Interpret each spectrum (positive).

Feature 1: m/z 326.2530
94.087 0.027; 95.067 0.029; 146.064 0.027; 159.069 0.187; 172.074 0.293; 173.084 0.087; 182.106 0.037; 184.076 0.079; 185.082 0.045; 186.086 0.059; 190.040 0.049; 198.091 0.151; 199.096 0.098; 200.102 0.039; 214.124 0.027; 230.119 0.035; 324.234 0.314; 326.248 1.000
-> Ion formula probably C22H32NO+. Confidence 0.77. RT 5.2 min.
Annotated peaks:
- 326.248 C22H32NO+ (precursor)
- 214.124 C14H16NO+
- 198.091 C13H12NO+
- 184.076 C12H10NO+
- 172.074 C11H10NO+
Chance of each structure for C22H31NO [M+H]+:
- 3-[(E)-dodec-1-enyl]-2-methyl-1H-quinolin-4-one, CCCCCCCCCCC=Cc1c(C)[nH]c2ccccc2c1=O (0.14)
- 2-[(E)-tridec-4-enyl]-1H-quinolin-4-one, CCCCCCCCC=CCCCc1cc(=O)c2ccccc2[nH]1 (0.07)
- 2-[(Z)-dodec-5-enyl]-1-methylquinolin-4-one, CCCCCCC=CCCCCc1cc(=O)c2ccccc2n1C (0.05)
- 2-[(E)-dodec-1-enyl]-1-methylquinolin-4-one, CCCCCCCCCCC=Cc1cc(=O)c2ccccc2n1C (0.04)
- 1-ethyl-2-[(E)-undec-1-enyl]quinolin-4-one, CCCCCCCCCC=Cc1cc(=O)c2ccccc2n1CC (0.03)
- none of these (0.67)

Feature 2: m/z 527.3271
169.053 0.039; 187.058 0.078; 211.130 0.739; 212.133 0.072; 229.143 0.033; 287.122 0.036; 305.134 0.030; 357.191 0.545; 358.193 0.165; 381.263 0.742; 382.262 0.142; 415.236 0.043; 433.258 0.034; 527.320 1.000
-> [M+Na]+ of C26H48O9; probably Rha-C10-C10, CCCCCCCC(CC(=O)O)OC(=O)CC(CCCCCCC)OC1OC(C)C(O)C(O)C1O or a near isomer. Class: Fatty Acyls. Confidence 0.79. RT 5.3 min.
Annotated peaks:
- 527.320 C26H48NaO9+ (precursor)
- 415.236 C21H35O8+
- 211.130 C10H20NaO3+
- 187.058 C6H12NaO5+
Chance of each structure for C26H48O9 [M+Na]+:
- Rha-C10-C10, CCCCCCCC(CC(=O)O)OC(=O)CC(CCCCCCC)OC1OC(C)C(O)C(O)C1O (0.79)
- none of these (0.21)

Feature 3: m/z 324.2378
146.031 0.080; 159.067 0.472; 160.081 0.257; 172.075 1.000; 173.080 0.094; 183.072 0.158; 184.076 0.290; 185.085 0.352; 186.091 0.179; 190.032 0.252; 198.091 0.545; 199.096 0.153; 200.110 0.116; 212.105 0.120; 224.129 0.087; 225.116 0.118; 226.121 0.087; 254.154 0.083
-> Ion formula probably C22H30NO+. Confidence 0.73. RT 5.3 min.
Annotated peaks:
- 254.154 C17H20NO+ (C5H10 lost)
- 226.121 C15H16NO+ (C7H14 lost)
- 212.105 C14H14NO+
- 198.091 C13H12NO+
- 186.091 C12H12NO+
- 184.076 C12H10NO+
- 172.075 C11H10NO+

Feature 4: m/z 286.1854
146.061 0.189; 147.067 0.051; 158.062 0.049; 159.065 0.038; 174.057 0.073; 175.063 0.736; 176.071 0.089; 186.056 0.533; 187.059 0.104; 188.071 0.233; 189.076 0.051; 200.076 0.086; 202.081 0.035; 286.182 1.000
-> Likely calcium adduct ion: CaC17H28N+. Confidence 0.81. RT 5.3 min.

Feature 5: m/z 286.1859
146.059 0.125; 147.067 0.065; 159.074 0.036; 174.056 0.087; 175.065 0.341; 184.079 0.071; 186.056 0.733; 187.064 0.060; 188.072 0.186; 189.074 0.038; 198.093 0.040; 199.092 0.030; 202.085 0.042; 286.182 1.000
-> Likely calcium adduct ion: CaC15H29NNa+. Confidence 0.79. RT 5.3 min.

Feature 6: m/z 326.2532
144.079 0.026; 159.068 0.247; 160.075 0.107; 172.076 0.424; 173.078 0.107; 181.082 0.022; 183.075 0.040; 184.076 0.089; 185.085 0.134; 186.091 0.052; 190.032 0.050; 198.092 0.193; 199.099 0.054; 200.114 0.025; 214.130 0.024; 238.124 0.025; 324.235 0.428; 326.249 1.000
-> C22H32NO+; most likely C22H31NO as [M+H]+. No structure assigned. Confidence 0.70. RT 5.3 min.
Annotated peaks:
- 326.249 C22H32NO+ (precursor)
- 198.092 C13H12NO+
- 184.076 C12H10NO+
- 172.076 C11H10NO+
- 160.075 C10H10NO+
Chance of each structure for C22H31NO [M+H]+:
- 3-[(E)-dodec-1-enyl]-2-methyl-1H-quinolin-4-one, CCCCCCCCCCC=Cc1c(C)[nH]c2ccccc2c1=O (0.14)
- 2-[(E)-tridec-4-enyl]-1H-quinolin-4-one, CCCCCCCCC=CCCCc1cc(=O)c2ccccc2[nH]1 (0.07)
- 2-[(Z)-dodec-5-enyl]-1-methylquinolin-4-one, CCCCCCC=CCCCCc1cc(=O)c2ccccc2n1C (0.05)
- 2-[(E)-dodec-1-enyl]-1-methylquinolin-4-one, CCCCCCCCCCC=Cc1cc(=O)c2ccccc2n1C (0.04)
- 1-ethyl-2-[(E)-undec-1-enyl]quinolin-4-one, CCCCCCCCCC=Cc1cc(=O)c2ccccc2n1CC (0.03)
- none of these (0.67)

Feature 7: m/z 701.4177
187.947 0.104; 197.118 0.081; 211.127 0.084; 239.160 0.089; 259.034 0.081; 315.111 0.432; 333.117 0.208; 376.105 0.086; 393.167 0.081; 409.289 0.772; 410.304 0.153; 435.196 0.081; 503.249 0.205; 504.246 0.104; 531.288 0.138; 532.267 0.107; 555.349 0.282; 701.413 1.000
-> Tentatively CCCCCCCCCC(CC(=O)O)OC(=O)CC(CCCCCCC)OC1OC(C)C(O)C(O)C1OC1OC(C)C(O)C(O)C1O or a related isomer (C34H62O13, [M+Na]+). Class: Fatty Acyls. A better scan would help confirm this. Confidence 0.52. RT 5.3 min.
Annotated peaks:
- 701.413 C34H62NaO13+ (precursor)
- 555.349 C28H52NaO9+
- 409.289 C22H42NaO5+
- 315.111 C14H19O8+
- 239.160 C12H24NaO3+
- 197.118 C11H17O3+
Chance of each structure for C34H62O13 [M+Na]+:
- CCCCCCCCCC(CC(=O)O)OC(=O)CC(CCCCCCC)OC1OC(C)C(O)C(O)C1OC1OC(C)C(O)C(O)C1O (0.34)
- none of these (0.66)

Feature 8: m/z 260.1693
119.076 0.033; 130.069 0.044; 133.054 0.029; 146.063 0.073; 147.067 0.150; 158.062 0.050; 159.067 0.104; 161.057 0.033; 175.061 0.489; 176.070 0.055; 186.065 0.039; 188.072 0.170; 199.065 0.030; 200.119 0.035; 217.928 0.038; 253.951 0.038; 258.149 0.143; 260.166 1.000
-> C16H22NO2+; most likely C16H21NO2 as [M+H]+. No structure assigned. Confidence 0.75. RT 5.4 min.
Annotated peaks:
- 260.166 C16H22NO2+ (precursor)
- 188.072 C11H10NO2+ (C5H12 lost)
- 176.070 C10H10NO2+ (C6H12 lost)
Chance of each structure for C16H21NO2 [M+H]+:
- 2-heptyl-3-hydroxy-4(1H)-Quinolone, CCCCCCCc1nc2ccccc2c(O)c1O (0.37)
- none of these (0.63)

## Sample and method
Species: Pseudomonas aeruginosa
Acquired on: microTOF LC
Genotype: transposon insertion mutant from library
Strain: PA14
Extract: ethyl acetate/methanol
Study: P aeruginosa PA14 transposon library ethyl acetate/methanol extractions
